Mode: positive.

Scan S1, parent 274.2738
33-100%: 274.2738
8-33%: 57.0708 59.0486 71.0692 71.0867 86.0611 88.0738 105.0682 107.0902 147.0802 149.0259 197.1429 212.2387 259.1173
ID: Tentative composition C16H36NO2+. Observed at 383 s.

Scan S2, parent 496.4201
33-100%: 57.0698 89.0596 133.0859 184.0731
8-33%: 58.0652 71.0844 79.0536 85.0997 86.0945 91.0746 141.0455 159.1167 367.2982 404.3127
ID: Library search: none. No formula scored well. Small ions: 159.1167 C12H15+, 133.0859 C6H13O3+, 91.0746 C4H11O2+, 89.0596 C4H9O2+, 79.0536 C6H7+, 58.0652 C3H8N+, 57.0698 C4H9+. Commonly read as 133.0859 (polyethylene glycol unit), 89.0596 (polyethylene glycol unit), though other structures fit. Observed at 386 s.

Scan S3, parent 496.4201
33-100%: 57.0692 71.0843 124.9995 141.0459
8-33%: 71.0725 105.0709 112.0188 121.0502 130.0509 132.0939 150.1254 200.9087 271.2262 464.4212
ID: Tentative composition C26H58NO7+. A better scan would help confirm this. Observed at 386 s.

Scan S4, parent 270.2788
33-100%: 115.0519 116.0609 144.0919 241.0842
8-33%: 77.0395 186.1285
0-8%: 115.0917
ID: Composition C17H36NO+; not identified further. A better scan would help confirm this. Observed at 386 s.

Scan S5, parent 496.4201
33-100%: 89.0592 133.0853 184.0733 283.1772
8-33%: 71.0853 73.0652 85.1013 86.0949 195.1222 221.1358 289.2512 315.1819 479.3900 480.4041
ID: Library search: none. No formula scored well. Small ions: 89.0592 C4H9O2+, 85.1013 C6H13+, 73.0652 C4H9O+, 71.0853 C5H11+. Commonly read as 89.0592 (polyethylene glycol unit), though other structures fit. Observed at 386 s.

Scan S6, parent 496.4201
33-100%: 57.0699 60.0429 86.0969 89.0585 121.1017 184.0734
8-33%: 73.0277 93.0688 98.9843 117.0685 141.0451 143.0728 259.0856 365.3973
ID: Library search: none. No formula scored well. Small ions: 121.1017 C9H13+, 86.0969 C5H12N+, 73.0277 C3H5O2+, 57.0699 C4H9+. Observed at 386 s.

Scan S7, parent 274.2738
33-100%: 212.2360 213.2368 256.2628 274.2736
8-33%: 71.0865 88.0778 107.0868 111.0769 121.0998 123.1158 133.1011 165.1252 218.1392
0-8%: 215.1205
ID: Composition C16H36NO2+; not identified further. Observed at 388 s.

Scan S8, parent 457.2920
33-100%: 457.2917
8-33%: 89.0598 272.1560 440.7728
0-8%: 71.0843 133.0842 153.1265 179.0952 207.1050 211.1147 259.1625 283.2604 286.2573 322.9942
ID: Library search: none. No formula scored well. Small ions: 89.0598 C4H9O2+. Commonly read as 89.0598 (polyethylene glycol unit), though other structures fit. Observed at 388 s.

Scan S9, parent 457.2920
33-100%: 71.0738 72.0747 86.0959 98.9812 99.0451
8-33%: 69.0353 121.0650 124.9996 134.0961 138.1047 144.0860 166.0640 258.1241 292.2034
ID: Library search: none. No formula scored well. Small ions: 134.0961 C9H12N+, 121.0650 C8H9O+, 86.0959 C5H12N+. Commonly read as 86.0959 (leucine or isoleucine immonium), though other structures fit. Observed at 388 s.

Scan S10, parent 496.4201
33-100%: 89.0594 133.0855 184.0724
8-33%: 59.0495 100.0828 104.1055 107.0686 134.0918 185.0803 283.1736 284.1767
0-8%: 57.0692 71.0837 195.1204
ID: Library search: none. No formula scored well. Small ions: 89.0594 C4H9O2+, 59.0495 C3H7O+, 57.0692 C4H9+. Commonly read as 89.0594 (polyethylene glycol unit), though other structures fit. Observed at 388 s.

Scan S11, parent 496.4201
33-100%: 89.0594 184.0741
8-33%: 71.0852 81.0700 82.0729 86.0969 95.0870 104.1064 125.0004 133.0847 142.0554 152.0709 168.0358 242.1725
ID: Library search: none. No formula scored well. Small ions: 152.0709 C8H10NO2+, 104.1064 C5H14NO+, 89.0594 C4H9O2+, 86.0969 C5H12N+, 81.0700 C6H9+, 71.0852 C5H11+. Commonly read as 104.1064 (choline), 89.0594 (polyethylene glycol unit), though other structures fit. Observed at 388 s.

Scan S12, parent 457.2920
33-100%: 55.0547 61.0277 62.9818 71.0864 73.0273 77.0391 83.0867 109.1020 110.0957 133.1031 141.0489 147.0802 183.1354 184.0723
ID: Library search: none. No formula scored well. Small ions: 110.0957 C7H12N+, 109.1020 C8H13+, 77.0391 C6H5+, 61.0277 C2H5O2+, 55.0547 C4H7+. Observed at 389 s.

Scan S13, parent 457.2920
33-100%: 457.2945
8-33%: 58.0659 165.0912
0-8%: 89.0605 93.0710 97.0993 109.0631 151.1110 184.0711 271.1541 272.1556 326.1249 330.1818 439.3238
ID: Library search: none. No formula scored well. Small ions: 89.0605 C4H9O2+, 58.0659 C3H8N+. Commonly read as 89.0605 (polyethylene glycol unit), though other structures fit. Observed at 390 s.

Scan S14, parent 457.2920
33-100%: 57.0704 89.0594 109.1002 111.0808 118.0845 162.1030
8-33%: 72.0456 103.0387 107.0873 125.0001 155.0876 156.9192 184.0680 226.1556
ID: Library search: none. No formula scored well. Small ions: 111.0808 C7H11O+, 109.1002 C8H13+, 103.0387 C4H7O3+, 89.0594 C4H9O2+, 57.0704 C4H9+. Commonly read as 89.0594 (polyethylene glycol unit), though other structures fit. Observed at 390 s.

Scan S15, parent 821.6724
33-100%: 184.0734
8-33%: 821.6706 [C45H94N2O8P+ precursor]
0-8%: 71.0839 86.0955 [C5H12N+] 123.0775 177.1121 413.7503 453.1822 540.3432 569.3055 637.3287 731.9694 766.5068 805.5487
ID: Composition C45H94N2O8P+; not identified further. Likely class: Glycerophospholipids. A better scan would help confirm this. Observed at 390 s.

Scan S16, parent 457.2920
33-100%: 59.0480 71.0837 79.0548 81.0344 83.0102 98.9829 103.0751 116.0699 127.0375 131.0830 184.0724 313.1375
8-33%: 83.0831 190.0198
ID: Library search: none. No formula scored well. Small ions: 116.0699 C5H10NO2+, 79.0548 C6H7+. Observed at 392 s.

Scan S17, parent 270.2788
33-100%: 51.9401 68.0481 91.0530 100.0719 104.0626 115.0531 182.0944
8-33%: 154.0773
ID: Composition C17H36NO+; not identified further. A better scan would help confirm this. Observed at 392 s.

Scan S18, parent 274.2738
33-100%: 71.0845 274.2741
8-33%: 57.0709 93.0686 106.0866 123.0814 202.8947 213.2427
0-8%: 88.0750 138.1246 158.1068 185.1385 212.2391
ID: Tentative composition C16H36NO2+. Observed at 393 s.

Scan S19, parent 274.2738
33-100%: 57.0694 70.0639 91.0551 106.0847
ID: Composition C16H36NO2+; not identified further. Observed at 393 s.

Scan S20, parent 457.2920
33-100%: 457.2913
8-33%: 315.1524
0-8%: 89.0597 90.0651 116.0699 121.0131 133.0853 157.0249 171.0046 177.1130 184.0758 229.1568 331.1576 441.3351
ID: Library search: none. No formula scored well. Small ions: 116.0699 C5H10NO2+, 89.0597 C4H9O2+. Commonly read as 89.0597 (polyethylene glycol unit), though other structures fit. Observed at 394 s.

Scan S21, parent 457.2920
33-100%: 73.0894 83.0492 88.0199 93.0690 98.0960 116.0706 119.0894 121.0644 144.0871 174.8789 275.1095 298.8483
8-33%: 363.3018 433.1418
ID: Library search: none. No formula scored well. Small ions: 116.0706 C5H10NO2+, 98.0960 C6H12N+, 93.0690 C7H9+, 83.0492 C5H7O+. Observed at 394 s.

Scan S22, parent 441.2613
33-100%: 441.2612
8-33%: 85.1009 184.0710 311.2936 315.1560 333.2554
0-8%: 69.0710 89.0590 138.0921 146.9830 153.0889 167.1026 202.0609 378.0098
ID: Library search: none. No formula scored well. Small ions: 138.0921 C8H12NO+, 89.0590 C4H9O2+, 85.1009 C6H13+. Commonly read as 89.0590 (polyethylene glycol unit), though other structures fit. Observed at 394 s.

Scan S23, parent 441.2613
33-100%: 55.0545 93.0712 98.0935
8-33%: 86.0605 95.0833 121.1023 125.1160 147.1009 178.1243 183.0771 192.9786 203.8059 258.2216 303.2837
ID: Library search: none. No formula scored well. Small ions: 86.0605 C4H8NO+, 55.0545 C4H7+. Observed at 394 s.

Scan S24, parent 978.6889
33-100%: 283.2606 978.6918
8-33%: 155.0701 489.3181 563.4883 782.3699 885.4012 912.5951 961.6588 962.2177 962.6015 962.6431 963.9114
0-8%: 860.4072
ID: Tentative composition C55H96NO13+. Observed at 395 s.

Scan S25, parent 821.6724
33-100%: 184.0732
8-33%: 60.0812 [C3H10N+] 86.0961 [C5H12N+]
0-8%: 70.0650 98.0944 104.1062 [C5H14NO+] 124.9988 131.0840 185.0766 294.1126 438.2646 456.3610 640.4936 [C33H71NO8P+] 642.5130
ID: Tentative composition C45H94N2O8P+. Observed at 396 s.

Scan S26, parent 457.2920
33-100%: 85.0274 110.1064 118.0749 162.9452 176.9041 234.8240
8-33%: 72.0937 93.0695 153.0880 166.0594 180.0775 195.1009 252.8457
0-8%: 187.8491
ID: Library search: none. No formula scored well. Small ions: 93.0695 C7H9+, 85.0274 C4H5O2+. Observed at 397 s.

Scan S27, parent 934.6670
33-100%: 89.0596 [C4H9O2+] 283.2629 [C18H35O2+]
8-33%: 133.0856 [C6H13O3+] 284.2652
0-8%: 117.0915 [C6H13O2+] 121.0646 [C8H9O+] 145.0980 146.9803 178.1133 184.0728 242.0778 268.1995 281.2467 [C18H33O2+] 353.2150
ID: Tentatively CCCCCCCCCCCCCCCC(=O)OCCOCCOCCOCCOCCOCCOCCOCCOCCOCCOCCOCCOCCOCCOCCO or a related isomer (C46H92O17, [M+NH4]+). Likely class: Fatty Acyls. Observed at 397 s.
Ranked candidates for C46H92O17 [M+NH4]+: CCCCCCCCCCCCCCCC(=O)OCCOCCOCCOCCOCCOCCOCCOCCOCCOCCOCCOCCOCCOCCOCCO: 68%; something else: 32%

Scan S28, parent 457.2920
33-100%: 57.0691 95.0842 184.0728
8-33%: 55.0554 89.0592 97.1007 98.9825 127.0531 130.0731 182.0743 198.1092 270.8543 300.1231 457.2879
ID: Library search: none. No formula scored well. Small ions: 97.1007 C7H13+, 89.0592 C4H9O2+, 57.0691 C4H9+. Commonly read as 89.0592 (polyethylene glycol unit), though other structures fit. Observed at 398 s.

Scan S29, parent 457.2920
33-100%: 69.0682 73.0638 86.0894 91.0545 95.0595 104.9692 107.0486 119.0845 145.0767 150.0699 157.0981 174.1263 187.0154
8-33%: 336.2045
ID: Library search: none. No formula scored well. Small ions: 119.0845 C9H11+, 95.0595 C5H7N2+, 91.0545 C7H7+. Commonly read as 91.0545 (benzyl or tropylium), though other structures fit. Observed at 398 s.

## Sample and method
Sample origin: Tunicata
Mass spectrometer: 6545 Q-TOF LC/MS
Preparation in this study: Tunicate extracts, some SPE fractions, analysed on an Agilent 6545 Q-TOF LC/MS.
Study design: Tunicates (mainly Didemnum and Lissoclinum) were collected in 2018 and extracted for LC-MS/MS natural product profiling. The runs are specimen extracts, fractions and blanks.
Method: Agilent 6545 Q-TOF LC/MS
Material: tunicate
Study: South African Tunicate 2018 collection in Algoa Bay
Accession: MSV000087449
